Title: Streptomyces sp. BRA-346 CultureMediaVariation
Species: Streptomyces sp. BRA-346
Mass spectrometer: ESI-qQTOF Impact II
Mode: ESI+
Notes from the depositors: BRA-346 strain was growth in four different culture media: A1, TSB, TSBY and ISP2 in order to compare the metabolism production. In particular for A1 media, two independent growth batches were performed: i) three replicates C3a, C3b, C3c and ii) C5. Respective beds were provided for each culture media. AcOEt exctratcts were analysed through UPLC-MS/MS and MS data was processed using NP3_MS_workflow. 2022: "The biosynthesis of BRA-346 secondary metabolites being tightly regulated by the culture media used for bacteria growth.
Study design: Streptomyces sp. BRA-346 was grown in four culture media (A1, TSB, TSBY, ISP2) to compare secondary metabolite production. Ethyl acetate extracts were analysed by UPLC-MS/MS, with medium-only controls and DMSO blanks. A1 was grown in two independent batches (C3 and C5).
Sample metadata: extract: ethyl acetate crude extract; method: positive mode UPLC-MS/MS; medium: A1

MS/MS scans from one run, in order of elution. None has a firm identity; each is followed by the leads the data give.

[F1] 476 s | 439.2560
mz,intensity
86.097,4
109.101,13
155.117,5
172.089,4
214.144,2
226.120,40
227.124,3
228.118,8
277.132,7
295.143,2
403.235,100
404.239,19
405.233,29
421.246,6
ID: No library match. Formula: undetermined. Precursor loses 2 H2O to 403.235. Fragments with one fitting formula: 109.101 C8H13+.

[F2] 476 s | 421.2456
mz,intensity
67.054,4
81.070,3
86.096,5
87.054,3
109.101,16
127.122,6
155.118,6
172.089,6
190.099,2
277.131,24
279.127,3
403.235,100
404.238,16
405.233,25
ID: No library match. Ranked ion formulas (unconfirmed): C21H33N4O5+ (score 0.10, explains 73%). Precursor loses H2O to 403.235. Fragments with one fitting formula: 127.122 C7H15N2+, 109.101 C8H13+, 86.096 C5H12N+.

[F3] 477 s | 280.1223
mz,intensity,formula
69.072,6,
96.058,2,
137.047,5,
139.061,3,
164.055,5,
180.011,4,
211.050,2,
212.060,100,C7H10N5OS+ loss of C5H8
213.062,6,
224.060,39,C8H10N5OS+ loss of C4H8
225.068,2,
280.122,17,C12H18N5OS+ precursor
ID: Best ion formula, uncertain: C12H18N5OS+.

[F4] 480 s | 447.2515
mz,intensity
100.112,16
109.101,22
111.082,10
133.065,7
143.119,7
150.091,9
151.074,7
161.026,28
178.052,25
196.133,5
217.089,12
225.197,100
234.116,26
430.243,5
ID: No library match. Formula: undetermined. Fragments with one fitting formula: 109.101 C8H13+, 100.112 C6H14N+.

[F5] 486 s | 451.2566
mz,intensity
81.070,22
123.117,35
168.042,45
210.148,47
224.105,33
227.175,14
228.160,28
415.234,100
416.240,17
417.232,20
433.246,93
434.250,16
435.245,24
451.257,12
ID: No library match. Formula: undetermined. Precursor loses H2O to 433.246, 2 H2O to 415.234. Fragments with one fitting formula: 123.117 C9H15+, 81.070 C6H9+.

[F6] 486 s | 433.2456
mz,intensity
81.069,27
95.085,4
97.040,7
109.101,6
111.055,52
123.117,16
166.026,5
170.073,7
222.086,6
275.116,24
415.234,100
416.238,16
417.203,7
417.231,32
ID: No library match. Formula: undetermined. Precursor loses H2O to 415.234. Fragments with one fitting formula: 123.117 C9H15+, 111.055 C5H7N2O+, 109.101 C8H13+, 97.040 C4H5N2O+, 81.069 C6H9+.

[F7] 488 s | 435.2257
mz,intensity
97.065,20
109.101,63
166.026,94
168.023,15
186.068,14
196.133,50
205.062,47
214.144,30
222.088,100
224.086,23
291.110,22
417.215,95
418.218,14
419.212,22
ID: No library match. Formula: undetermined. Precursor loses H2O to 417.215. Fragments with one fitting formula: 109.101 C8H13+.

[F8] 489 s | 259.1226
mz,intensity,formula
91.055,3,
103.055,5,C8H7+
104.057,2,
115.055,19,C9H7+
116.059,3,
130.065,3,C9H8N+
154.066,5,
155.064,2,
230.098,2,C17H12N+ loss of CH3N
257.112,2,
259.123,100,C18H15N2+ precursor
ID: Likely formula C18H14N2 ([M+H]+, ion C18H15N2+).

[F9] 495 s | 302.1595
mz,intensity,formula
60.044,5,C2H6NO+
67.054,5,C5H7+
69.034,18,C4H5O+
83.050,9,C5H7O+
95.049,46,C6H7O+
113.059,100,C6H9O2+
131.070,72,C6H11O3+
172.096,89,C8H14NO3+
173.100,9,
ID: Best ion formula, uncertain: C14H24NO6+.

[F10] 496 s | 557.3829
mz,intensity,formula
85.064,19,C5H9O+
107.085,11,C8H11+
113.060,19,C6H9O2+
113.096,45,C7H13O+
117.090,13,
125.059,27,C7H9O2+
125.096,66,C8H13O+
137.097,11,
141.092,19,C8H13O2+
172.097,100,
175.134,10,
195.102,9,C11H15O3+
225.148,9,C13H21O3+
237.149,15,C14H21O3+
ID: Best ion formula, uncertain: C34H53O6+. A better scan would help confirm this.

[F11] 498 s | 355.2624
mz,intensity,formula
81.069,11,C6H9+
91.055,7,C7H7+
95.086,8,C7H11+
105.069,14,C8H9+
107.085,28,C8H11+
109.100,8,
119.085,11,C9H11+
121.101,7,C9H13+
135.118,7,
145.100,15,C11H13+
159.115,10,
199.149,8,C15H19+
247.167,7,
355.263,100,C24H35O2+ precursor
ID: Likely formula C24H38O4 ([M+H-2H2O]+, ion C24H35O2+). Likely class: Steroids and steroid derivatives.
Possible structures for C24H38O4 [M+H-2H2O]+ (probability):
- Apocholic acid, CC(CCC(=O)O)C1CCC2=C3CCC4CC(O)CCC4(C)C3CC(O)C21C 19%
- CC(CCC(=O)O)C1CCC2C3C(O)CC4CCC=CC4(C)C3CC(O)C12C 11%
- not listed 70%

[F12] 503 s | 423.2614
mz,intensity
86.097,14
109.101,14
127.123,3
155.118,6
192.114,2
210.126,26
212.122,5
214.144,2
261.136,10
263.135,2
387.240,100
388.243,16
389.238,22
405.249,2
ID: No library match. Formula: undetermined. Precursor loses 2 H2O to 387.240. Fragments with one fitting formula: 155.118 C8H15N2O+, 109.101 C8H13+, 86.097 C5H12N+.

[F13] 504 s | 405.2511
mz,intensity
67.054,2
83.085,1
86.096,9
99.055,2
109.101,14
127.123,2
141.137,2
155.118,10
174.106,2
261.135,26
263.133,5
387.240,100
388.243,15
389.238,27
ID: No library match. Ranked ion formulas (unconfirmed): C24H34N2NaO2+ (score 0.08, explains 65%). Precursor loses H2O to 387.240. Fragments with one fitting formula: 155.118 C8H15N2O+, 109.101 C8H13+, 86.096 C5H12N+.

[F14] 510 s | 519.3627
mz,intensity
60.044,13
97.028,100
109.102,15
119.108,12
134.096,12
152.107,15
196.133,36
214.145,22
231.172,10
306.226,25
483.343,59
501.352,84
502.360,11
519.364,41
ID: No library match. Formula: undetermined. Precursor loses H2O to 501.352, 2 H2O to 483.343. Fragments with one fitting formula: 134.096 C9H12N+, 109.102 C8H13+, 60.044 C2H6NO+.

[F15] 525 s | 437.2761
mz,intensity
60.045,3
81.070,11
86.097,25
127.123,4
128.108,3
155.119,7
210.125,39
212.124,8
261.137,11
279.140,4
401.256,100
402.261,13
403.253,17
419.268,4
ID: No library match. Ranked ion formulas (unconfirmed): C22H37N4O5+ (score 0.20, explains 71%). Precursor loses 2 H2O to 401.256. Fragments with one fitting formula: 86.097 C5H12N+, 81.070 C6H9+.

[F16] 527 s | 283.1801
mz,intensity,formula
79.055,8,
81.070,30,C6H9+
93.071,5,
95.085,5,C7H11+
123.116,100,C9H15+
124.120,8,
144.044,4,C9H6NO+
161.069,23,
283.180,71,C18H23N2O+ precursor
ID: Likely formula C18H22N2O ([M+H]+, ion C18H23N2O+).

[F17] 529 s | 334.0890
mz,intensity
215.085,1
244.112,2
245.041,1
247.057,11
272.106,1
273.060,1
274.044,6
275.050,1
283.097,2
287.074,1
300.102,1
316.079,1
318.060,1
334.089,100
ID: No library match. Ranked ion formulas (unconfirmed): C20H16NO2S+ (score 0.27, explains 81%); C12H20N3O4S2+ (score 0.26, explains 91%).

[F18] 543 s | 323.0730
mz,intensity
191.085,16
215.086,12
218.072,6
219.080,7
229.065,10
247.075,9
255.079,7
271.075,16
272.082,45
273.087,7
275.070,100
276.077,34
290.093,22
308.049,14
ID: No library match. Ranked ion formulas (unconfirmed): C19H15O3S+ (score 0.52, explains 87%); C19H12FO4+ (score 0.15, explains 81%); C11H19N2O5S2+ (score 0.13, explains 91%). Assuming C19H15O3S+: fragments: 275.070 C18H11O3+, 271.075 C19H11O2+, 247.075 C17H11O2+, 229.065 C17H9O+, 219.080 C16H11O+, 215.086 C17H11+, 191.085 C15H11+. Precursor loses CH4S to 275.070.

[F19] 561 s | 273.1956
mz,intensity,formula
92.049,3,C6H6N+
119.036,1,
120.045,5,C7H6NO+
130.067,1,
131.061,1,
144.045,1,C9H6NO+
160.063,11,C9H8N2O+•
161.068,1,
173.071,15,C10H9N2O+ from *CCc1nc2ccccc2c(=O)[nH]1
174.074,1,
187.085,1,
273.196,100,C17H25N2O+ precursor
ID: Likely 2-nonyl-3H-quinazolin-4-one, CCCCCCCCCc1nc2ccccc2c(=O)[nH]1 (C17H24N2O, [M+H]+). Likely class: Diazanaphthalenes.
Possible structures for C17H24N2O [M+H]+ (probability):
- 2-nonyl-3H-quinazolin-4-one, CCCCCCCCCc1nc2ccccc2c(=O)[nH]1 72%
- not listed 28%

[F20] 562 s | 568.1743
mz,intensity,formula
89.038,22,C7H5+
105.033,58,C7H5O+
117.033,33,C8H5O+
145.028,100,C9H5O2+
146.033,6,
275.069,37,C18H11O3+
276.075,5,
289.086,5,C19H13O3+
405.112,10,C27H17O4+
433.105,16,C28H17O5+
505.142,4,C35H21O4+ loss of CH5NO2
533.138,5,C36H21O5+ loss of H2O + NH3
551.148,70,C36H23O6+ loss of NH3
552.150,16,
ID: Best ion formula, uncertain: C36H26NO6+. This ion alone may not settle the call.

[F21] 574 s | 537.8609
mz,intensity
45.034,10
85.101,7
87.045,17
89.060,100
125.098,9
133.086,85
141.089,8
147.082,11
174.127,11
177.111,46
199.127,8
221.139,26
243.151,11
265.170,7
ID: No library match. Formula: undetermined. Fragments with one fitting formula: 174.127 C12H16N+, 89.060 C4H9O2+, 87.045 C4H7O2+, 85.101 C6H13+, 45.034 C2H5O+.

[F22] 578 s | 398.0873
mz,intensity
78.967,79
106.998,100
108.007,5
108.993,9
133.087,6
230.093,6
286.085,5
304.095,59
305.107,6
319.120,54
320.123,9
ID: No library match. Ranked ion formulas (unconfirmed): C21H20NO3S2+ (score 0.54, explains 89%). Top candidate: [M+H]+ of C21H19NO3S2. Assuming C21H20NO3S2+: peaks explained: 106.998 C3H7S2+, 78.967 CH3S2+.

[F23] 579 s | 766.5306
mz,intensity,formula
45.035,4,
87.044,25,C4H7O2+
89.060,100,C4H9O2+
90.065,4,
131.069,6,
133.085,82,C6H13O3+
134.091,3,
172.096,8,C8H14NO3+
175.096,3,
177.111,14,C8H17O4+
193.123,4,C12H17O2+
209.114,2,
273.222,3,
766.532,14,C39H76NO13+ precursor
ID: [M+NH4]+ of C39H72O13; best candidate, uncertain: CCCCCCCCCc1ccc(OCCOCCOCCOCCOCCOCCOCCOCCOCCOCCOCCOCCO)cc1.
Possible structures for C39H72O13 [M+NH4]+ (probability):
- CCCCCCCCCc1ccc(OCCOCCOCCOCCOCCOCCOCCOCCOCCOCCOCCOCCO)cc1 53%
- not listed 47%

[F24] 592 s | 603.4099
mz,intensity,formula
71.085,13,C5H11+
87.044,8,C4H7O2+
89.059,63,C4H9O2+
121.064,16,
133.085,100,C6H13O3+
147.079,11,
175.097,6,C8H15O4+
177.111,45,C8H17O4+
221.136,12,
233.190,33,C16H25O+
277.215,31,C18H29O2+
321.242,15,C20H33O3+
491.285,6,C24H43O10+
603.409,15,C32H59O10+ precursor
ID: [M+H]+ of C32H58O10; best candidate, uncertain: Igepal CA, CC(C)(C)CC(C)(C)c1ccc(OCCOCCOCCOCCOCCOCCOCCOCCOCCO)cc1. Likely class: Benzene and substituted derivatives.
Possible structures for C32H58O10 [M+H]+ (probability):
- Igepal CA, CC(C)(C)CC(C)(C)c1ccc(OCCOCCOCCOCCOCCOCCOCCOCCOCCO)cc1 55%
- not listed 45%

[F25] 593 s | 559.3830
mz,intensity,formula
45.034,10,C2H5O+
71.086,10,C5H11+
89.059,70,C4H9O2+
121.065,18,C8H9O+
133.086,100,C6H13O3+
147.081,10,C10H11O+
165.090,12,
177.111,39,
233.188,25,
277.216,47,C18H29O2+
278.218,8,
321.244,16,C20H33O3+
447.259,11,C22H39O9+
559.381,10,C30H55O9+ precursor
ID: Tentatively Anapoe-X-114, CC(C)(C)CC(C)(C)c1ccc(OCCOCCOCCOCCOCCOCCOCCOCCO)cc1 or a related isomer (C30H54O9, [M+H]+). Likely class: Benzene and substituted derivatives.
Possible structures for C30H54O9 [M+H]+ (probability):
- Anapoe-X-114, CC(C)(C)CC(C)(C)c1ccc(OCCOCCOCCOCCOCCOCCOCCOCCO)cc1 41%
- not listed 59%

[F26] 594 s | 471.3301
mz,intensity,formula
45.034,10,C2H5O+
71.086,18,C5H11+
89.060,56,
121.065,40,C8H9O+
133.086,100,
147.080,7,C10H11O+
165.091,28,C10H13O2+
177.112,30,
209.117,12,C12H17O3+
233.190,15,C16H25O+
277.215,38,C18H29O2+
315.179,8,C16H27O6+
359.206,48,C18H31O7+
427.301,7,
ID: [M+H]+ of C26H46O7; best candidate, uncertain: CC(C)(C)CC(C)(C)c1ccc(OCCOCCOCCOCCOCCOCCO)cc1. Likely class: Benzene and substituted derivatives.
Possible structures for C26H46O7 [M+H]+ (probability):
- CC(C)(C)CC(C)(C)c1ccc(OCCOCCOCCOCCOCCOCCO)cc1 70%
- not listed 30%

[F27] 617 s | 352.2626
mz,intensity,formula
81.069,3,
85.100,2,
89.059,6,
93.070,4,C7H9+
95.085,17,C7H11+
121.064,13,C8H9O+
121.102,7,
123.081,3,C8H11O+
133.087,5,
165.090,10,
227.130,5,C15H17NO+•
352.262,100,C24H34NO+ precursor
ID: Composition C24H34NO+; not identified further. A better scan would help confirm this.

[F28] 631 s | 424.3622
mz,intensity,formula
45.033,9,C2H5O+
57.070,12,C4H9+
71.085,8,C5H11+
85.101,15,C6H13+
89.060,91,
133.086,100,
151.095,8,
169.195,11,C12H25+
177.112,21,
239.148,68,C10H23O6+
257.248,8,
271.154,17,
407.336,96,C22H47O6+ loss of NH3
408.337,20,
ID: Likely Laureth-5, CCCCCCCCCCCCOCCOCCOCCOCCOCCO or a close isomer (C22H46O6, [M+NH4]+). Likely class: Organooxygen compounds.
Possible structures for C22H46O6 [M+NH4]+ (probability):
- Laureth-5, CCCCCCCCCCCCOCCOCCOCCOCCOCCO 80%
- not listed 20%

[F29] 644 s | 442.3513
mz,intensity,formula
57.070,3,
89.060,11,
91.053,2,
93.070,4,C7H9+
99.117,3,
121.065,17,C8H9O+
133.087,5,
135.082,3,
165.093,10,
209.114,3,
271.154,100,C14H23O5+
272.157,7,
425.331,3,
426.341,2,
ID: Likely formula C25H44O5 ([M+NH4]+, ion C25H48NO5+).
